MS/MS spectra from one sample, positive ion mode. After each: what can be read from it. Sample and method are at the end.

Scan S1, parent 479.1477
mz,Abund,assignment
183.073,5.7,
218.105,10.0,
236.115,5.8,
249.866,5.7,
251.071,100.0,C16H11O3+
252.074,18.7,
266.070,7.7,
269.079,29.2,
292.093,5.7,
299.120,5.8,
333.825,5.7,
349.167,5.4,
380.120,7.4,
392.204,5.4,
438.533,6.0,
464.258,6.1,
476.119,5.5,
476.274,15.2,
Identity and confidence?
Composition C28H24NaO6+; not identified further. This scan alone may not settle the call. Confidence 0.96. RT = 7.2 min

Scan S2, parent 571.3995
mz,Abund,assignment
107.085,8.8,C8H11+
119.088,7.7,
135.116,8.3,C10H15+
137.134,13.5,C10H17+
157.102,9.7,C12H13+
173.133,8.9,C13H17+
201.166,8.7,
215.181,9.5,
299.169,13.8,
363.268,18.8,C26H35O+
364.272,7.5,
381.275,19.7,C26H37O2+
433.310,19.1,
451.319,21.7,C30H43O3+
469.329,15.9,C30H45O4+
483.348,19.6,C31H47O4+ (C4H8O2 lost)
553.383,12.6,
571.402,100.0,C35H55O6+ precursor
What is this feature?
Tentative composition C35H55O6+. Confidence 0.84. RT = 7.2 min

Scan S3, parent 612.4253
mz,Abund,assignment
116.071,3.9,C5H10NO2+
121.102,3.1,C9H13+
147.116,6.1,C11H15+
161.133,3.4,C12H17+
185.136,3.8,
187.039,10.8,C11H7O3+
201.166,5.8,
243.106,8.0,
295.242,4.2,C22H31+
299.164,24.7,C19H23O3+
300.167,5.0,
313.250,3.0,C22H33O+
373.136,3.7,
492.349,5.5,C32H46NO3+
509.317,5.3,
510.325,3.2,C31H44NO5+
561.305,3.3,
612.426,100.0,C37H58NO6+ precursor
What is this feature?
Tentative composition C37H58NO6+. Confidence 0.67. RT = 7.2 min

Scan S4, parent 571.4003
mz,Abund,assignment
133.101,15.8,C10H13+
135.116,9.9,C10H15+
145.101,10.6,C11H13+
147.117,11.3,C11H15+
173.132,8.8,C13H17+
189.164,15.7,C14H21+
197.137,8.6,
201.166,9.1,
363.268,14.6,C26H35O+
381.282,35.9,
382.278,9.9,
433.315,16.8,
451.324,30.2,C30H43O3+
469.332,23.5,C30H45O4+
483.348,21.5,C31H47O4+ (C4H8O2 lost)
553.390,24.0,C35H53O5+ (H2O lost)
554.389,10.5,
571.400,100.0,C35H55O6+ precursor
What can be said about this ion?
Composition C35H55O6+; not identified further. Confidence 0.99. RT = 7.3 min

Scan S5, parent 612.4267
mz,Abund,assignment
135.116,4.5,C10H15+
159.120,4.9,
171.121,2.5,
175.151,2.2,
187.151,2.9,
198.115,2.3,
199.150,2.6,
201.166,2.7,
211.151,2.3,
295.242,5.2,C22H31+
296.250,2.5,
492.355,4.7,
493.354,2.5,C29H49O6+
509.325,6.4,C32H45O5+
510.355,4.4,C32H48NO4+
535.378,2.3,C35H51O4+ (C2H7NO2 lost)
594.419,2.6,C37H56NO5+ (H2O lost)
612.425,100.0,C37H58NO6+ precursor
What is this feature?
Tentative composition C37H58NO6+. Confidence 0.59. RT = 7.3 min

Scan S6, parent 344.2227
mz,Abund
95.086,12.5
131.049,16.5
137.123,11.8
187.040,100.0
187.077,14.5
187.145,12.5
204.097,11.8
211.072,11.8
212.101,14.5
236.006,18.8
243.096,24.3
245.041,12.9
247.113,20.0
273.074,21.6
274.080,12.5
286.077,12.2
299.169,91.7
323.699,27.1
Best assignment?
Tentative composition C21H30NO3+. This scan alone may not settle the call. Some main peaks are unassigned, so the spectrum may be mixed. RT = 7.3 min

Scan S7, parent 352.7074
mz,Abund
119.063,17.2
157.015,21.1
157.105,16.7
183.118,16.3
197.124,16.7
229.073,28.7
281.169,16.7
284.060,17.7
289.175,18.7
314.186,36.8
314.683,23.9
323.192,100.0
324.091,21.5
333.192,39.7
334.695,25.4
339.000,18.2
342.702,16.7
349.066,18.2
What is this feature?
Neutral losses: H2O to 334.695. No formula scored well. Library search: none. RT = 7.3 min

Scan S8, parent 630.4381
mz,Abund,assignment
116.071,4.2,C5H10NO2+
135.117,4.1,C10H15+
147.118,4.8,C11H15+
157.103,6.3,
159.117,5.6,C12H15+
173.135,4.1,
189.163,4.1,C14H21+
198.115,4.2,
199.150,5.5,
285.257,4.1,C21H33+
295.247,4.5,
433.314,6.1,C23H45O7+
492.352,7.3,
506.317,7.7,
612.428,29.2,C37H58NO6+ (H2O lost)
613.434,16.3,
627.357,5.4,
630.437,100.0,C37H60NO7+ precursor
Which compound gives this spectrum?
Tentative composition C37H60NO7+. Another ion of the same compound would help confirm this. Confidence 0.62. RT = 7.3 min

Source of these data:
Species: Citrus sinensis
MS platform: maXis 4G
Preparation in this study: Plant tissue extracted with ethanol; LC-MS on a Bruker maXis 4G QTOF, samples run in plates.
Run details: material: Roots; genotype: rootstock: Swingle; strain: Hamlin; hlb disease rating: 1
Project: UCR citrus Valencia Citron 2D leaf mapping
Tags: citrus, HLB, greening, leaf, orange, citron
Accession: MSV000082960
